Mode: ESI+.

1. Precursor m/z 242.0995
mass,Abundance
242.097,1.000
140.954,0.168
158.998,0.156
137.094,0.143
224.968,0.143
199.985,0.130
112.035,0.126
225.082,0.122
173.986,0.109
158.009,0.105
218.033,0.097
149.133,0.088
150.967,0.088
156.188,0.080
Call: Composition C9H17NNaO5+; not identified further. Another ion of the same compound would help confirm this. RT = 2.5 min

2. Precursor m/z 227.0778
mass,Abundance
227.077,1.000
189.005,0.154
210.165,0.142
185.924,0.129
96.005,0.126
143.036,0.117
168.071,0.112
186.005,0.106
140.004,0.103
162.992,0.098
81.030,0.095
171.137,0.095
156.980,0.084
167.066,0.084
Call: Ion formula probably C11H12N2NaO2+. Another ion of the same compound would help confirm this. RT = 2.3 min

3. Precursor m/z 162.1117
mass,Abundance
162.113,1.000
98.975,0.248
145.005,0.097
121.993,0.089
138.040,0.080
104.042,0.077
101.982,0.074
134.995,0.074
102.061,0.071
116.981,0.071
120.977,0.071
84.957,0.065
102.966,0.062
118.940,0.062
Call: Likely inorganic or metal-containing ion. This scan alone may not settle the call. (p = 0.78). RT = 2.3 min

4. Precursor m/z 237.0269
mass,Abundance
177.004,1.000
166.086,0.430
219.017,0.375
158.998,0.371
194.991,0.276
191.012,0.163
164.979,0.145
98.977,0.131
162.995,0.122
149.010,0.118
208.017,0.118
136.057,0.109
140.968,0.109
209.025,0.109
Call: Likely metal adduct ion. This scan alone may not settle the call. (p = 0.80). RT = 2.7 min

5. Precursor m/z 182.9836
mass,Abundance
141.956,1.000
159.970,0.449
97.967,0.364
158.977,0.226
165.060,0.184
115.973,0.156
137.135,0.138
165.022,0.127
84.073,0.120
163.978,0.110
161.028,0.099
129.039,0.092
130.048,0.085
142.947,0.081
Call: Likely inorganic or metal-containing ion. (p = 0.65). RT = 3.0 min

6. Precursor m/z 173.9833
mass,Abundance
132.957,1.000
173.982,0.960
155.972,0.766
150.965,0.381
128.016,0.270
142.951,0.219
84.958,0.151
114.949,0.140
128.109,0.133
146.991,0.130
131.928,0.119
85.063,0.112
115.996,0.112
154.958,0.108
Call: Likely inorganic or metal-containing ion. This scan alone may not settle the call. (p = 0.72). RT = 2.5 min

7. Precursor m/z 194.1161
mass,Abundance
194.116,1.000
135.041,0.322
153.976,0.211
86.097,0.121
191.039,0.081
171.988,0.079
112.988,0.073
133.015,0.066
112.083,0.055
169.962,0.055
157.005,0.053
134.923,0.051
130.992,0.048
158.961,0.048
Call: Ion formula probably C11H16NO2+. This scan alone may not settle the call. RT = 3.0 min

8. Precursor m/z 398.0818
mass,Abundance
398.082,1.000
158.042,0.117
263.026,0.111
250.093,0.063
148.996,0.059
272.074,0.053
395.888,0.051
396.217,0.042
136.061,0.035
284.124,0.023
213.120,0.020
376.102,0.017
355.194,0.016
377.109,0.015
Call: Ion C12H18N5NaO7P+, likely [M+Na]+ of C12H18N5O7P; structure open. (p = 0.82). RT = 3.0 min.
Assigned peaks: 398.082 C12H18N5NaO7P+ (precursor); 250.093 C8H17N3O4P+; 158.042 C4H9NNaO4+; 148.996 C2H7NaO4P+; 136.061 C5H6N5+
Candidates for C12H18N5O7P [M+Na]+, with the chance of each: CCOP(=O)(O)OCC1OC(n2cnc3c(N)ncnc32)C(O)C1O 0.30; COP(=O)(OC)OCC1OC(n2cnc3c(N)ncnc32)C(O)C1O 0.21; CCOC1C(O)C(COP(=O)(O)O)OC1n1cnc2c(N)ncnc21 0.05; COC1C(O)C(COOP(C)(=O)O)OC1n1cnc2c(N)ncnc21 0.03; Nc1ncnc2c1ncn2C1OC(COCCP(=O)(O)O)C(O)C1O 0.03; other 0.38

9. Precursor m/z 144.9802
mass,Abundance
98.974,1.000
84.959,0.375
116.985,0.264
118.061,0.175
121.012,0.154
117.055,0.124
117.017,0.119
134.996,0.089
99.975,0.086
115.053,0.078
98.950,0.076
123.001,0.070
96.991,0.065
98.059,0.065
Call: Likely inorganic or metal-containing ion. (p = 0.80). RT = 2.2 min

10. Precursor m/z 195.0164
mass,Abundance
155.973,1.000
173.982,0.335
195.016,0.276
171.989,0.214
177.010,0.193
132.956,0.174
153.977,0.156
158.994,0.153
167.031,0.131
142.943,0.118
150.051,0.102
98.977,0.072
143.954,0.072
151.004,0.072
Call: Likely inorganic or metal-containing ion. (p = 0.80). RT = 2.8 min

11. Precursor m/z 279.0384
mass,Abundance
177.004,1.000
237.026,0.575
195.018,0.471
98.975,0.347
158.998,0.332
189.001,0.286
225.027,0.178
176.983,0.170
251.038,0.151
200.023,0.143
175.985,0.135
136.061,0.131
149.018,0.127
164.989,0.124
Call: Mass differences fit C2H2O to 237.026, C6H12O6 to 98.975. No formula scored well. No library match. RT = 2.8 min

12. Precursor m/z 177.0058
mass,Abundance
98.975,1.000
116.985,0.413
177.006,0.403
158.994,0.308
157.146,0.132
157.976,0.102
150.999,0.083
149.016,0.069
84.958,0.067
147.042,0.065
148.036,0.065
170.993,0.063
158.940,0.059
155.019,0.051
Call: Likely inorganic or metal-containing ion. (p = 0.80). RT = 2.4 min

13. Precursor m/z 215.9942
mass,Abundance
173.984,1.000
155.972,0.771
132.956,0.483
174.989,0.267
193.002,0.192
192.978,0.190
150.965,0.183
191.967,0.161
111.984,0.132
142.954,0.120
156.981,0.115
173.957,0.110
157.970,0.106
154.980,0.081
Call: Likely inorganic or metal-containing ion. (p = 0.80). RT = 2.4 min

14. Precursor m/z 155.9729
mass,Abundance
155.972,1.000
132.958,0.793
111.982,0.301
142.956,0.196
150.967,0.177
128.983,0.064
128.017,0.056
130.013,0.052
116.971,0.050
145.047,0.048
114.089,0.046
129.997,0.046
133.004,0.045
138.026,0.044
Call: Likely inorganic or metal-containing ion. (p = 0.80). RT = 2.5 min

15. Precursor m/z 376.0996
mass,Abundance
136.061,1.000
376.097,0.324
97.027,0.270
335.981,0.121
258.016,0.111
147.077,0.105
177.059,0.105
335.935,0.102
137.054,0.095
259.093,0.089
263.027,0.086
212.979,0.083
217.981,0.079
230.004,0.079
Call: Ion formula probably C12H19N5O7P+. This scan alone may not settle the call. (p = 0.63). RT = 2.2 min.
Assigned peaks: 376.097 C12H19N5O7P+ (precursor); 259.093 C9H16N4O3P+; 137.054 C3H9N2O4+; 136.061 C5H6N5+; 97.027 C5H5O2+
Candidates for C12H18N5O7P [M+H]+, with the chance of each: CCOP(=O)(O)OCC1OC(n2cnc3c(N)ncnc32)C(O)C1O 0.16; other 0.84

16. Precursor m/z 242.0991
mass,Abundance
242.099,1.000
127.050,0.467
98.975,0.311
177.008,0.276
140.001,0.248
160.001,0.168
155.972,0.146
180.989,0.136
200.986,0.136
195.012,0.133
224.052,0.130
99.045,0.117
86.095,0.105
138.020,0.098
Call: Ion formula probably C9H17NNaO5+. Another ion of the same compound would help confirm this. Much of the strong signal is not assigned to this ion. RT = 2.1 min

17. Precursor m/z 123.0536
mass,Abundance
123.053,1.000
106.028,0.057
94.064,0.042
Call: Likely inorganic or metal-containing ion. This scan alone may not settle the call. (p = 0.58). RT = 2.5 min

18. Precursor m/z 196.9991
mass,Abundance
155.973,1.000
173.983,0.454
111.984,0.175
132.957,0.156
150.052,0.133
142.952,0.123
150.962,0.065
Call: Likely inorganic or metal-containing ion. (p = 0.80). RT = 2.8 min

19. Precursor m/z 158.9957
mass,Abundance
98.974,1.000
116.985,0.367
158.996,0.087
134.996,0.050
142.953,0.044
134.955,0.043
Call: Likely inorganic or metal-containing ion. (p = 0.80). RT = 2.7 min

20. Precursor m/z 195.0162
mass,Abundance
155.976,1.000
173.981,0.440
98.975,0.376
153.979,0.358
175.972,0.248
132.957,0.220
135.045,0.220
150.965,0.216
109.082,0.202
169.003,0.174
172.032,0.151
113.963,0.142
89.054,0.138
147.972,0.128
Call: Likely inorganic or metal-containing ion. This scan alone may not settle the call. (p = 0.78). RT = 2.4 min

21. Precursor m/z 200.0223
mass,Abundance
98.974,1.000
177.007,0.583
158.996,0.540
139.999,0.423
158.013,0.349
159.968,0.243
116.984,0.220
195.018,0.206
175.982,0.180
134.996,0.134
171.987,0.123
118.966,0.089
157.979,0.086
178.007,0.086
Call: Likely calcium adduct ion: CaC6H10NO4+. (p = 0.96). RT = 2.7 min

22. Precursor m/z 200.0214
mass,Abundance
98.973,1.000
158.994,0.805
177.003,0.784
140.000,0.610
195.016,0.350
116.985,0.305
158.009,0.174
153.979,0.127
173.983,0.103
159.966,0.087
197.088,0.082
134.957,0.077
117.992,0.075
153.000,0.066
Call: Likely calcium adduct ion: CaC6H10NO4+. (p = 0.97). RT = 2.2 min

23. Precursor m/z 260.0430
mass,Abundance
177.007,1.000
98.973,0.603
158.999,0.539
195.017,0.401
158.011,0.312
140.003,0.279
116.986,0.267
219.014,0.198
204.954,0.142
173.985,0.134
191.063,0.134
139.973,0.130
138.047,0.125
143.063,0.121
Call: Likely calcium adduct ion: CaC8H14NO6+. (p = 0.95). RT = 2.6 min

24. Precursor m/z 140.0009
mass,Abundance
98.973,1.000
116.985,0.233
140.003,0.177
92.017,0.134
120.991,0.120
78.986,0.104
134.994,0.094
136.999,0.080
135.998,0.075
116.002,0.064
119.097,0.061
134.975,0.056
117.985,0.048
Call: Likely inorganic or metal-containing ion. (p = 0.80). RT = 2.5 min

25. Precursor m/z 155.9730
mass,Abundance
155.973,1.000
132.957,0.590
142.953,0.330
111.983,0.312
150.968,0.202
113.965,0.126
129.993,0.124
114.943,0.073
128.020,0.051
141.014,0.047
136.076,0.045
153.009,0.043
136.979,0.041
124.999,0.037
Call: Likely inorganic or metal-containing ion. (p = 0.80). RT = 3.0 min

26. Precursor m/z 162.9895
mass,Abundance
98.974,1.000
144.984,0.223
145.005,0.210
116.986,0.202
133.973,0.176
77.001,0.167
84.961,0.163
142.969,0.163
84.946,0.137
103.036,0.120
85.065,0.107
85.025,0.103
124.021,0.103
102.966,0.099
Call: Likely inorganic or metal-containing ion. (p = 0.80). RT = 2.2 min

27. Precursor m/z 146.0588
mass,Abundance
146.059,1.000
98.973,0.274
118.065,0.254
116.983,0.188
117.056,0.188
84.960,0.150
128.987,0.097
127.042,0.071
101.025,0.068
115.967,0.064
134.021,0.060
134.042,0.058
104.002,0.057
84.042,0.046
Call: Composition C9H8NO+; not identified further. This scan alone may not settle the call. RT = 2.8 min

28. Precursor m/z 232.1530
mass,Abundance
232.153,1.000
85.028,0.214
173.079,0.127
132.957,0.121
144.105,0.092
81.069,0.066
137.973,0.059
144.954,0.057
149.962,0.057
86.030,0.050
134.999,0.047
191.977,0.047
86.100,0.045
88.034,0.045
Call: Ion formula probably C11H22NO4+. RT = 2.6 min

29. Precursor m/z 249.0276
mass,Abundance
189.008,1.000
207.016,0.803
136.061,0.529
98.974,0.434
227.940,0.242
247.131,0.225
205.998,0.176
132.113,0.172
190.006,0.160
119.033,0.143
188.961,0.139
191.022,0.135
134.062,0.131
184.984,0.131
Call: Mass differences fit C2H2O to 207.016. No formula scored well. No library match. RT = 2.2 min

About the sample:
Species: Mus musculus
MS platform: maXis
Health: autism spectrum disorder model
Title: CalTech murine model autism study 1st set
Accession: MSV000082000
